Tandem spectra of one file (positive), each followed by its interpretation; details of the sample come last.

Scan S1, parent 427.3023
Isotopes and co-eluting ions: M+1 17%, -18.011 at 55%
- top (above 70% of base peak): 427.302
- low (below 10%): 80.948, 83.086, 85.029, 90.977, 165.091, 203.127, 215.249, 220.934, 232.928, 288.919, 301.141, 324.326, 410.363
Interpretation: Low-mass fragments fit 85.029 C4H5O2+, 83.086 C6H11+. Formula: undetermined. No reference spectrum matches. Retention time: 157 s. CE 25.

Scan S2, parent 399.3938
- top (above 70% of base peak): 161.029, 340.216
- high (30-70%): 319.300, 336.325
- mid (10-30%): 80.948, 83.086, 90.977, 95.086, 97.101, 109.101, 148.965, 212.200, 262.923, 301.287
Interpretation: Low-mass fragments fit 109.101 C8H13+, 97.101 C7H13+, 95.086 C7H11+, 83.086 C6H11+. Formula: undetermined. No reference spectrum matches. The spectrum may be mixed. Retention time: 170 s. CE 25.

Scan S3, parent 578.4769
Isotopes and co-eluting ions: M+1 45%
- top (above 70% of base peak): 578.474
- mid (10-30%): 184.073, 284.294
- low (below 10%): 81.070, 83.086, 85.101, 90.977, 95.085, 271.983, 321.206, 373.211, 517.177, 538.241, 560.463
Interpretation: Low-mass fragments fit 95.085 C7H11+, 85.101 C6H13+, 83.086 C6H11+, 81.070 C6H9+. Formula: undetermined. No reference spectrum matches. Retention time: 169 s. CE 25.

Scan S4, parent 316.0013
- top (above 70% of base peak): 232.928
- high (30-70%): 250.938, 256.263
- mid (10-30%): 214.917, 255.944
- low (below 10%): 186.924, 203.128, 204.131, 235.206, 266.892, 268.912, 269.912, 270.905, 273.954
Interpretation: Likely inorganic or metal-containing ion. (p = 0.80) The spectrum may be mixed. Retention time: 172 s. CE 25.

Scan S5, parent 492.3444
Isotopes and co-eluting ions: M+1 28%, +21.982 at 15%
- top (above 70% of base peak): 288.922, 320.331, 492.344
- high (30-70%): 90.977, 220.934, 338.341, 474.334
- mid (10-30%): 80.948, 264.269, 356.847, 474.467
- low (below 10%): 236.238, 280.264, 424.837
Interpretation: Neutral losses: H2O to 474.334. Peaks explained: 474.334 C25H49NO5P+, 320.331 C22H42N+, 280.264 C18H34NO+, 264.269 C18H34N+, 236.238 C16H30N+. Best ion formula, uncertain: C25H51NO6P+. Retention time: 205 s. CE 25.

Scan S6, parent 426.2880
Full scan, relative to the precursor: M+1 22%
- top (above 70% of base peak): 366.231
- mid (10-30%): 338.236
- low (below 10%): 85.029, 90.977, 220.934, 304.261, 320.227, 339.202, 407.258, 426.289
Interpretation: Candidate ion formulas, none certain: C20H44NO6S+ (score 0.10, explains 63%). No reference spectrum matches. Retention time: 175 s. CE 25.

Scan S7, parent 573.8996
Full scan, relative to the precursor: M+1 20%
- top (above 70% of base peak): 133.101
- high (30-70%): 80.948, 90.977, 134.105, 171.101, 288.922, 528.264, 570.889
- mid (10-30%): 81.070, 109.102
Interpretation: Likely inorganic or metal-containing ion. A better scan would help confirm this. (p = 0.78). Retention time: 206 s. CE 25.

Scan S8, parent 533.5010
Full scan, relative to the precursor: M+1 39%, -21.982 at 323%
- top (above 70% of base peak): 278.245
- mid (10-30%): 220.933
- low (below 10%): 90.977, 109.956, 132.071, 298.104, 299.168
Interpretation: Best ion formula, uncertain: C32H66N2NaO2+. This ion alone may not settle the call. (p = 0.78). Retention time: 169 s. CE 25.

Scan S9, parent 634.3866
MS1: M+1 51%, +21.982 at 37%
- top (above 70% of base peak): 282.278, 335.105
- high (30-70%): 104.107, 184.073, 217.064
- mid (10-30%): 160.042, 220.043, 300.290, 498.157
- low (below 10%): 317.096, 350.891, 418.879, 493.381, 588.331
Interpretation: Low-mass fragments fit 104.107 C5H14NO+. Formula: undetermined. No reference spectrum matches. Retention time: 170 s. CE 25.

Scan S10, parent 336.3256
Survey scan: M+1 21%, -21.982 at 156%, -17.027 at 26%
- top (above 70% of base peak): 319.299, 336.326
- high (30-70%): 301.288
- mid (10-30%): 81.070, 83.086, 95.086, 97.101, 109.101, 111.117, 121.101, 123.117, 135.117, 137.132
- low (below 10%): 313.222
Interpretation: Neutral losses: NH3 to 319.299, H2O + NH3 to 301.288. Tentatively the lipid FA 22:2 amide (C22H41NO, [M+H]+). (p = 0.79). Retention time: 168 s. CE 25.

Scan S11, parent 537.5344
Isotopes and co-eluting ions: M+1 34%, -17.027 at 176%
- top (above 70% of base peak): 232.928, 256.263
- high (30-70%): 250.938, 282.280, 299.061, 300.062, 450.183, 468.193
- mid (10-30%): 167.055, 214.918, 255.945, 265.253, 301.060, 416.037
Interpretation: Best ion formula, uncertain: C34H69N2O2+. This ion alone may not settle the call. Some main peaks are unassigned, so the spectrum may be mixed. Retention time: 173 s. CE 25.

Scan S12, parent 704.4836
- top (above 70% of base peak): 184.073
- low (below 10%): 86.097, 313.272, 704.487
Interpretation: Candidate ion formulas, none certain: C39H66N3O8+ (score 0.09, explains 87%). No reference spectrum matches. Retention time: 180 s. CE 25.

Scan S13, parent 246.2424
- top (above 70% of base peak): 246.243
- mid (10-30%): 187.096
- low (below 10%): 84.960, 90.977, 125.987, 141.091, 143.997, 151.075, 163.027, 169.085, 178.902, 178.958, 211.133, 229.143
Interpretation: Best ion formula, uncertain: C14H32NO2+. The call may need more than this one scan. The spectrum may be mixed. Retention time: 204 s. CE 25.

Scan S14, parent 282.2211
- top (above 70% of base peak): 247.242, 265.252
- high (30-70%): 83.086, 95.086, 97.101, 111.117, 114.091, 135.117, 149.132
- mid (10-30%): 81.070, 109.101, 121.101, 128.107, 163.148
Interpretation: Best ion formula, uncertain: C20H28N+. The call may need more than this one scan. (p = 0.66) The spectrum may be mixed. Retention time: 180 s. CE 25.

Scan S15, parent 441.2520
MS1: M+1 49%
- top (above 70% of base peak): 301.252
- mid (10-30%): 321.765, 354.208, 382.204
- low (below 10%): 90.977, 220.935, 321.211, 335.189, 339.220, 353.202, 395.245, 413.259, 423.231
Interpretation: Candidate ion formulas, none certain: C21H37N4O4S+ (score 0.36, explains 64%). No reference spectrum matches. Retention time: 181 s. CE 25.

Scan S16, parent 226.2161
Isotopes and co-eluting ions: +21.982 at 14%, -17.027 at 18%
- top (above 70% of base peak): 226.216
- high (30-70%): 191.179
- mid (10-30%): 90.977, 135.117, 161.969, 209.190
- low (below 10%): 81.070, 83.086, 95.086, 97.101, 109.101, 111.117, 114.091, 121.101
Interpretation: Neutral losses: NH3 to 209.190, H2O + NH3 to 191.179. Best ion formula, uncertain: C14H28NO+. (p = 0.88). Retention time: 180 s. CE 25.

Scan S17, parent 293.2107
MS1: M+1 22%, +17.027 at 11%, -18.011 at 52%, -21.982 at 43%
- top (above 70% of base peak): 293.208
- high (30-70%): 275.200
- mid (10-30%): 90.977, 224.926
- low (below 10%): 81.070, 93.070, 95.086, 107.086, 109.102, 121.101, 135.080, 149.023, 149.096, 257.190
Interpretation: Neutral losses: H2O to 275.200, 2 H2O to 257.190. Low-mass fragments fit 149.096 C10H13O+, 121.101 C9H13+, 109.102 C8H13+, 95.086 C7H11+, 81.070 C6H9+. Formula: undetermined. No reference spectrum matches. Retention time: 172 s. CE 25.

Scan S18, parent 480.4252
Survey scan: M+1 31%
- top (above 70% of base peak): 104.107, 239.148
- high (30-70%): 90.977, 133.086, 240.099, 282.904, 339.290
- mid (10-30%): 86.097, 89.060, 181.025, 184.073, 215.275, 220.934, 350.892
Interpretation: Low-mass fragments fit 133.086 C6H13O3+, 104.107 C5H14NO+, 89.060 C4H9O2+, 86.097 C5H12N+. Formula: undetermined. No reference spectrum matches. Retention time: 162 s. CE 25.

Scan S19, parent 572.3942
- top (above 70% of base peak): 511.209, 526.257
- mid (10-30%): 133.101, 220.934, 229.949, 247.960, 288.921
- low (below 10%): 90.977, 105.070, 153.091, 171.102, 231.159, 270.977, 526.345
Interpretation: Low-mass fragments fit 171.102 C9H15O3+, 133.101 C10H13+, 105.070 C8H9+. Formula: undetermined. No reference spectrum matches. The spectrum may be mixed. Retention time: 200 s. CE 25.

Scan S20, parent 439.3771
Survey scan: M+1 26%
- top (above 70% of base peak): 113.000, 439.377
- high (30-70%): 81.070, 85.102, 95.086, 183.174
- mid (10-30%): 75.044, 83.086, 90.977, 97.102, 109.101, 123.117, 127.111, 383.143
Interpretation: Best ion formula, uncertain: C27H51O4+. The call may need more than this one scan. (p = 0.71). Retention time: 203 s. CE 25.

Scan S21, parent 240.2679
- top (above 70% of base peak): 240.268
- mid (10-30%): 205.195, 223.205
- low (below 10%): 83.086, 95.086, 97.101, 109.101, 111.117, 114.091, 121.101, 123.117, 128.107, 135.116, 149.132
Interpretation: Main product ions: 97.101 C7H13+, 83.086 C6H11+. Best ion formula, uncertain: C16H34N+. The spectrum may be mixed. Retention time: 178 s. CE 25.

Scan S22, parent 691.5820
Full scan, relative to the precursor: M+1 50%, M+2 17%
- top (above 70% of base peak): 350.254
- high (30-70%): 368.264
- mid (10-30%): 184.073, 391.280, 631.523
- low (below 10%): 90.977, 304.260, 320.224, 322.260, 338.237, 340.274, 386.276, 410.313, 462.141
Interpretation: Candidate ion formulas, none certain: C38H79N2O8+ (score 0.29, explains 64%). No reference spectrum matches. Retention time: 176 s. CE 25.

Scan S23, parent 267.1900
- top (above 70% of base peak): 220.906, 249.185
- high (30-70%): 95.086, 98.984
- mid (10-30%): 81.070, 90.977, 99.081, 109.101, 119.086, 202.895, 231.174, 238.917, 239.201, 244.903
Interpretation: Low-mass fragments fit 119.086 C9H11+, 109.101 C8H13+, 95.086 C7H11+, 81.070 C6H9+. Formula: undetermined. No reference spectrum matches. Retention time: 203 s. CE 25.

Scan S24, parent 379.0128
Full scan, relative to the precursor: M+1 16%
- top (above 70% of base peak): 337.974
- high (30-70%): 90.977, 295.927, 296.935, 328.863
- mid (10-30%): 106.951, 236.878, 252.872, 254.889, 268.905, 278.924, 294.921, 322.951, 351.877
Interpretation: Likely inorganic or metal-containing ion. (p = 0.80). Retention time: 163 s. CE 25.

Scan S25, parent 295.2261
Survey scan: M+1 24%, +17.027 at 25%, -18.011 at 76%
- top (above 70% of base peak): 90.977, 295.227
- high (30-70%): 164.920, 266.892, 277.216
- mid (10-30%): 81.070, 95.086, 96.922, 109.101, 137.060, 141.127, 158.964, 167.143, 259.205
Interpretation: Neutral losses: H2O to 277.216. Ion C18H31O3+, likely [M+H]+ of C18H30O3; structure open. Retention time: 164 s. CE 25.

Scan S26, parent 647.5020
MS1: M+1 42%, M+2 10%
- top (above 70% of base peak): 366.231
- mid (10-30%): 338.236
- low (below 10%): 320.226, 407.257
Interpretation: Candidate ion formulas, none certain: C35H71N2O6S+ (score 0.26, explains 95%). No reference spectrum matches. Retention time: 176 s. CE 25.

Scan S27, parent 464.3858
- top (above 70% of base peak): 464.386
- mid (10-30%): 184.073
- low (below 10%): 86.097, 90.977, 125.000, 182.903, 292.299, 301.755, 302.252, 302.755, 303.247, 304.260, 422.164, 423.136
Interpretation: Fragments: 184.073 C5H15NO4P+, 125.000 C2H6O4P+, 86.097 C5H12N+. Best ion formula, uncertain: C25H55NO4P+. Retention time: 179 s. CE 25.

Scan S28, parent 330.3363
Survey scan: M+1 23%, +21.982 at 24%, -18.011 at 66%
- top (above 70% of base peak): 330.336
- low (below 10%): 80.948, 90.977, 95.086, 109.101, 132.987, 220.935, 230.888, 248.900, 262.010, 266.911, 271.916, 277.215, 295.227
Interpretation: Best ion formula, uncertain: C20H44NO2+. The call may need more than this one scan. Retention time: 197 s. CE 25.

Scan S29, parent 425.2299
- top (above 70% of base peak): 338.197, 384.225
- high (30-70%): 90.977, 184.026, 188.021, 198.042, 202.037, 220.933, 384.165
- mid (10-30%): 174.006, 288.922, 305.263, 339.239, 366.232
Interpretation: Formula: undetermined. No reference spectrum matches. Retention time: 176 s. CE 25.

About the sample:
Sample origin: Homo sapiens
MS platform: ABI Sciex 6600 TripleTOF
Sample: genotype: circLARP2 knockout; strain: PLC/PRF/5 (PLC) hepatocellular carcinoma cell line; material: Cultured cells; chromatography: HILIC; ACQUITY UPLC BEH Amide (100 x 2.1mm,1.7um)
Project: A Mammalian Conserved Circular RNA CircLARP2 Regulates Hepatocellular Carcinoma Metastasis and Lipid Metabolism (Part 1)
